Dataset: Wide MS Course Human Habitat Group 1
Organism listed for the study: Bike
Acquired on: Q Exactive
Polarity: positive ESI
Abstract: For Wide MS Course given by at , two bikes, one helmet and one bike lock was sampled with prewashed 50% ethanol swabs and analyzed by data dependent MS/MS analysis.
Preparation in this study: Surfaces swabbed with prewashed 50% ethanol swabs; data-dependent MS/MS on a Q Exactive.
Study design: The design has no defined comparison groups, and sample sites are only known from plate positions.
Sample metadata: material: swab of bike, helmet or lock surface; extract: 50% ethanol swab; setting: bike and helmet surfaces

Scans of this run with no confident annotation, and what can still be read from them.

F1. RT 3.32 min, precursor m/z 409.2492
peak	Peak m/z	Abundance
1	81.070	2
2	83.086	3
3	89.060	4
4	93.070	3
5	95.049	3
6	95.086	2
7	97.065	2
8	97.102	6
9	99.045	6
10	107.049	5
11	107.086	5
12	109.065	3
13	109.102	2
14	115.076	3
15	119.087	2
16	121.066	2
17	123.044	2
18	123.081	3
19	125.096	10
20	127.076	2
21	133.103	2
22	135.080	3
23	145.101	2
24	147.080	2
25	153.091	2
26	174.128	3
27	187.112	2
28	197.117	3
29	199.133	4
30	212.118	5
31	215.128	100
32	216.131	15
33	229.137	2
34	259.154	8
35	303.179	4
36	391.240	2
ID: Small ions: 125.096 C8H13O+, 107.086 C8H11+, 107.049 C7H7O+, 99.045 C5H7O2+, 97.102 C7H13+.

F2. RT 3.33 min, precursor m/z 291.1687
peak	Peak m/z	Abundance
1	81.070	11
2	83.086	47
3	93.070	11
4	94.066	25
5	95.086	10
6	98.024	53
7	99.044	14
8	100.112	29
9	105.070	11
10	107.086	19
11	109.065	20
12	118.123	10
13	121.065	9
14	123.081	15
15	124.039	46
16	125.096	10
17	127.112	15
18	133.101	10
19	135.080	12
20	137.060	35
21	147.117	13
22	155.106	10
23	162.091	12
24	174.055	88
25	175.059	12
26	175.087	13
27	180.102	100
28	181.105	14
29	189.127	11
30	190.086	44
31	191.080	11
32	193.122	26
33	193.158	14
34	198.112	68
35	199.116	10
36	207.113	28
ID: Small ions: 147.117 C11H15+, 135.080 C9H11O+, 133.101 C10H13+, 127.112 C8H15O+, 125.096 C8H13O+, 124.039 C6H6NO2+, 123.081 C8H11O+, 121.065 C8H9O+, 118.123 C6H16NO+, 109.065 C7H9O+, 107.086 C8H11+, 105.070 C8H9+, 100.112 C6H14N+, 99.044 C5H7O2+, 98.024 C4H4NO2+, 95.086 C7H11+, 94.066 C6H8N+, 93.070 C7H9+, 83.086 C6H11+, 81.070 C6H9+.

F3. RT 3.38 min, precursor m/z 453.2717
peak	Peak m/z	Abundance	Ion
1	79.055	2
2	81.070	3
3	83.087	2
4	89.060	8	C4H9O2+
5	93.070	2
6	97.102	6	C7H13+
7	99.046	5
8	107.086	4	C8H11+
9	109.066	3
10	109.103	3
11	125.098	7
12	133.086	3
13	135.082	2
14	149.098	2
15	153.091	2
16	189.115	2
17	197.120	3
18	199.136	6
19	212.118	4
20	215.128	100	C11H19O4+
21	216.135	15
22	259.154	11	C13H23O5+
23	266.133	3
24	303.180	7	C15H27O6+
25	347.206	2
26	435.268	2
ID: Likely formula C21H40O10 ([M+H]+, ion C21H41O10+). Estimated probability 0.80.
Ranked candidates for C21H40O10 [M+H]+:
  O=C(CCCCCCCC(=O)OCCOCCOCCO)OCCOCCOCCO (in silico): 0.09
  O=C(CCCCCCCC(=O)OCCOCCOCCOCCO)OCCOCCO (in silico): 0.07
  none of these: 0.84

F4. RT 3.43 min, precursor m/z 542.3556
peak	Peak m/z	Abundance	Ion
1	89.060	12	C4H9O2+
2	95.051	4
3	95.087	3
4	97.102	5	C7H13+
5	99.045	7	C5H7O2+
6	107.086	5	C8H11+
7	109.066	5
8	109.103	3
9	111.082	3
10	123.081	4	C8H11O+
11	125.061	3
12	125.098	9
13	127.077	3
14	127.113	3
15	133.086	11	C6H13O3+
16	133.103	4
17	135.082	4
18	137.061	4
19	149.098	3
20	153.093	3
21	163.114	3
22	181.052	4
23	183.104	3
24	197.120	3
25	198.153	3
26	215.128	100	C11H19O4+
27	216.131	17
28	259.154	16	C13H23O5+
29	303.185	12
30	304.190	3
31	347.208	7
32	391.232	5
33	479.286	14	C23H43O10+ (loss of C2H9NO)
34	480.299	4
35	497.306	3
36	542.354	11	C25H52NO11+ precursor
ID: Likely formula C25H48O11 ([M+NH4]+, ion C25H52NO11+). Estimated probability 0.84.

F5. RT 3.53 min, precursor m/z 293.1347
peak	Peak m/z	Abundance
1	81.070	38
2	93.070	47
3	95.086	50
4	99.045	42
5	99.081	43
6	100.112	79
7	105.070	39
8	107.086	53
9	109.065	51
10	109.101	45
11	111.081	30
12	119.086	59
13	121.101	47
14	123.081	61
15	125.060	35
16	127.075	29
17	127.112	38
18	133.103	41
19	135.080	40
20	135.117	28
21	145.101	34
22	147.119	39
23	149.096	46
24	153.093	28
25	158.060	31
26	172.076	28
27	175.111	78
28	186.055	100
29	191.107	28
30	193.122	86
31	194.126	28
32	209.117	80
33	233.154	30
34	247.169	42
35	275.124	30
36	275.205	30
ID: Precursor loses H2O to 275.124. Small ions: 149.096 C10H13O+, 135.117 C10H15+, 135.080 C9H11O+, 127.112 C8H15O+, 127.075 C7H11O2+, 125.060 C7H9O2+, 123.081 C8H11O+, 119.086 C9H11+, 111.081 C7H11O+, 109.101 C8H13+, 109.065 C7H9O+, 107.086 C8H11+, 105.070 C8H9+, 100.112 C6H14N+, 99.081 C6H11O+, 99.045 C5H7O2+, 95.086 C7H11+, 93.070 C7H9+, 81.070 C6H9+.

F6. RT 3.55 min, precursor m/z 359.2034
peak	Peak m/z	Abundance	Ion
1	81.070	2
2	85.065	2
3	93.070	4
4	95.086	3
5	99.044	4
6	100.112	3
7	107.086	3
8	109.065	4
9	111.081	2
10	123.081	3
11	125.096	4	C8H13O+
12	133.101	4	C10H13+
13	135.081	2
14	149.096	2
15	151.112	6	C10H15O+
16	167.070	2
17	169.122	6	C10H17O2+
18	175.111	3
19	177.088	100
20	178.092	9
21	193.121	2
22	207.099	39
23	208.102	4
24	233.153	6	C15H21O2+
25	251.164	22	C15H23O3+
26	253.140	2
27	261.148	4
28	283.151	3
29	359.206	5	C16H32NaO7+ precursor
ID: Ion formula probably C16H32NaO7+. Another ion of the same compound would help confirm this. Estimated probability 0.65.

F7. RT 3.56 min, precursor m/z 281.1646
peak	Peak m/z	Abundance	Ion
1	81.070	3	C6H9+
2	93.070	2	C7H9+
3	94.065	2
4	95.049	3	C6H7O+
5	95.086	3	C7H11+
6	99.044	10
7	100.112	3	C6H14N+
8	107.049	2
9	107.086	4	C8H11+
10	109.065	3	C7H9O+
11	109.101	2	C8H13+
12	111.044	2
13	111.081	2
14	119.086	4	C9H11+
15	121.101	3
16	123.080	2	C8H11O+
17	125.060	2
18	125.096	2
19	133.101	2	C10H13+
20	137.096	2	C9H13O+
21	159.117	4	C12H15+
22	161.096	2
23	165.090	2
24	177.088	9
25	184.133	3
26	185.107	5	C12H13N2+ (loss of C6H8O)
27	197.071	54	C12H9N2O+ (loss of C6H12)
28	198.074	9
29	207.100	2
30	209.107	8	C14H13N2+ (loss of C4H8O)
31	211.123	6	C14H15N2+ (loss of C4H6O)
32	219.138	2
33	225.102	2	C14H13N2O+ (loss of C4H8)
34	237.102	2
35	264.196	3
36	281.164	100	C18H21N2O+ precursor
ID: Likely formula C18H20N2O ([M+H]+, ion C18H21N2O+). Estimated probability 0.81.

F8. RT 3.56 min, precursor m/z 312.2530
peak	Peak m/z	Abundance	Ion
1	81.070	14	C6H9+
2	83.087	5
3	85.065	5	C5H9O+
4	93.070	12	C7H9+
5	95.086	17	C7H11+
6	97.065	6	C6H9O+
7	99.045	6
8	107.086	14	C8H11+
9	109.066	6
10	109.101	11	C8H13+
11	111.082	5
12	119.086	8	C9H11+
13	121.101	9
14	123.081	8	C8H11O+
15	123.117	6	C9H15+
16	125.096	11	C8H13O+
17	131.051	8
18	133.103	7
19	135.117	7	C10H15+
20	137.096	6	C9H13O+
21	145.101	6	C11H13+
22	161.132	5	C12H17+
23	188.071	7
24	189.074	6
25	204.065	9
26	205.069	9
27	211.079	9
28	250.216	6	C16H28NO+ (loss of C2H6O2)
29	251.200	7
30	253.122	8
31	267.127	12
32	294.242	100	C18H32NO2+ (loss of H2O)
33	295.132	7
34	295.250	24
35	296.259	5
36	312.252	36	C18H34NO3+ precursor
ID: Ion formula C18H34NO3+; adduct and structure open. A better scan would help confirm this. Estimated probability 0.96.

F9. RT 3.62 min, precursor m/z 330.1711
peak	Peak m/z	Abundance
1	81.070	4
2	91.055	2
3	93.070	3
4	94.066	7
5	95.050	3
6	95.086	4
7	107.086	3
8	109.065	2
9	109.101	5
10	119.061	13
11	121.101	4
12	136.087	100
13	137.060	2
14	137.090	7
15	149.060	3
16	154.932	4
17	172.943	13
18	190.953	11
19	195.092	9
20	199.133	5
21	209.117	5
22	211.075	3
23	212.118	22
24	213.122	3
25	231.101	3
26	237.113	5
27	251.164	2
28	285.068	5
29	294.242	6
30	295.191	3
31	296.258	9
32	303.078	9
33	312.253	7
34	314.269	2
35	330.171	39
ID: Formula candidates: C20H20N5+, score 0.29. Small ions: 136.087 C7H10N3+, 119.061 C7H7N2+, 94.066 C6H8N+.

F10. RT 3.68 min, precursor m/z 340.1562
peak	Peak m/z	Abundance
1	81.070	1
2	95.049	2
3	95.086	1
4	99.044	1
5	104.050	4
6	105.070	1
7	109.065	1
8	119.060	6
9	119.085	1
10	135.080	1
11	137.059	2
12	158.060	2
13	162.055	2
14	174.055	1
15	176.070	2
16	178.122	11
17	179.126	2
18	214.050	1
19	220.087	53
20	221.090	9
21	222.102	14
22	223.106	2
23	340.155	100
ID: Small ions: 119.060 C7H7N2+, 104.050 C7H6N+.

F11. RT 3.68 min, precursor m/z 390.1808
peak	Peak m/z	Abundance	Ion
1	81.070	2
2	93.070	3
3	95.050	2
4	95.086	3
5	99.044	3
6	107.086	3
7	109.065	6	C7H9O+
8	109.101	3
9	110.060	10	C6H8NO+
10	111.081	2
11	123.080	4
12	125.096	4
13	149.023	100	C8H5O3+
14	149.096	2
15	150.026	4
16	151.075	4	C9H11O2+
17	163.112	2
18	167.034	11	C6H5N3O3+•
19	168.102	20	C9H14NO2+
20	169.105	3
21	177.088	3
22	195.091	4
23	197.081	2
24	254.117	3
25	290.128	7	C18H16N3O+
26	291.134	4
27	292.144	5	C18H18N3O+ (loss of C5H6O2)
28	335.138	2
29	372.173	3
30	390.178	16	C23H24N3O3+ precursor
ID: Likely formula C23H23N3O3 ([M+H]+, ion C23H24N3O3+). Estimated probability 0.79.

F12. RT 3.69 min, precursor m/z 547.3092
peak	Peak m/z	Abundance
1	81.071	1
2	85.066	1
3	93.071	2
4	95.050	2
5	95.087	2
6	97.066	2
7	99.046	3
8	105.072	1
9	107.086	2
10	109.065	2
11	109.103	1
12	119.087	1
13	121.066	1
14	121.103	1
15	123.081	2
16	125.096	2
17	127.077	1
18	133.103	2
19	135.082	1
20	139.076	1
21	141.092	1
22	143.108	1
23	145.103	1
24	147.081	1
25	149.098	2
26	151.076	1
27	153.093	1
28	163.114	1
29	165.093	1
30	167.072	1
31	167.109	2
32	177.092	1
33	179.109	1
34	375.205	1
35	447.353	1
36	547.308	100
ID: Small ions: 125.096 C8H13O+, 123.081 C8H11O+, 109.065 C7H9O+, 107.086 C8H11+.

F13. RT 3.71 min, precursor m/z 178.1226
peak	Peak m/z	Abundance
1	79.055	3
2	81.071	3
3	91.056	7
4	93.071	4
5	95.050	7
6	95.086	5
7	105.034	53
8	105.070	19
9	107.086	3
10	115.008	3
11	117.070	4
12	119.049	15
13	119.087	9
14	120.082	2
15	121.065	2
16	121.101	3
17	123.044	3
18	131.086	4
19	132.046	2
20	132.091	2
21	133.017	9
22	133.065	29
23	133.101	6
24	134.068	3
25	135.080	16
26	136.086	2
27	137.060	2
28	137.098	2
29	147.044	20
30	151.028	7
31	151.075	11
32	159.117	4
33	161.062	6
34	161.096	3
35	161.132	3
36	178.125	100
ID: Precursor loses CH3NO to 133.101, C2H7N to 133.065, C3H9N to 119.049. Small ions: 135.080 C9H11O+, 133.101 C10H13+, 131.086 C10H11+, 117.070 C9H9+, 107.086 C8H11+, 105.070 C8H9+, 95.086 C7H11+, 95.050 C6H7O+, 79.055 C6H7+.

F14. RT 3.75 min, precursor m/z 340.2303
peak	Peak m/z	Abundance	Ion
1	87.027	3
2	105.070	9	C8H9+
3	133.065	23	C9H9O+
4	134.073	12	C9H10O+•
5	135.080	100	C9H11O+
6	136.084	11
7	143.089	4
8	151.075	15	C9H11O2+
9	165.037	31	C9H9OS+
10	166.040	4
11	167.052	12	C9H11OS+
12	178.122	16	C11H16NO+
13	179.052	13	C10H11OS+
14	179.126	2
15	220.087	2
16	277.162	37	C17H25OS+ (loss of C2H9NO)
17	278.165	9
18	295.172	97	C17H27O2S+ (loss of C2H7N)
19	296.175	24
20	297.169	5
ID: Likely formula C19H33NO2S ([M+H]+, ion C19H34NO2S+). Estimated probability 0.80.

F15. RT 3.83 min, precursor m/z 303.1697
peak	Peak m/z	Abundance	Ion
1	81.071	5	C6H9+
2	83.086	5	C6H11+
3	84.045	4
4	85.102	83	C6H13+
5	86.105	6
6	93.070	4	C7H9+
7	94.066	96	C6H8N+
8	95.050	3
9	95.069	7
10	95.086	5	C7H11+
11	98.024	6	C4H4NO2+
12	100.040	4	C4H6NO2+
13	107.086	4	C8H11+
14	109.065	3
15	109.101	3
16	110.060	30	C6H8NO+
17	121.101	3
18	126.019	100	C5H4NO3+
19	127.022	7
20	137.060	42	C8H9O2+
21	138.063	4
22	154.123	36	C9H16NO+
23	155.126	4
24	171.081	3
25	174.055	3
26	182.117	3
27	184.133	7	C10H18NO2+
28	210.112	29	C11H16NO3+ (loss of C6H7N)
29	211.115	6
30	212.128	3
31	219.076	5	C11H11N2O3+ (loss of C6H12)
32	227.143	3
33	261.110	6
34	262.111	3
35	285.185	3
36	303.170	34	C17H23N2O3+ precursor
ID: Ion formula probably C17H23N2O3+. Estimated probability 0.65.

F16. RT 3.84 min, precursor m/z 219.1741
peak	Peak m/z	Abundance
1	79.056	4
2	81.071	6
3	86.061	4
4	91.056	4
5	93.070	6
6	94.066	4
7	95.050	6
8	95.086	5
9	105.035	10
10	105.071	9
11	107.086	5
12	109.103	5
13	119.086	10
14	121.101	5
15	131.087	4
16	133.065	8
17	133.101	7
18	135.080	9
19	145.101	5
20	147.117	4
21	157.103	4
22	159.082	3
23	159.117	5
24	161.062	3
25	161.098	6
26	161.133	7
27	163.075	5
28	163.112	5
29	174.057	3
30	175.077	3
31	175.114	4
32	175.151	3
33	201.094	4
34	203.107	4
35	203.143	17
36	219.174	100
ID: Ion formula C15H23O+; adduct and structure open.
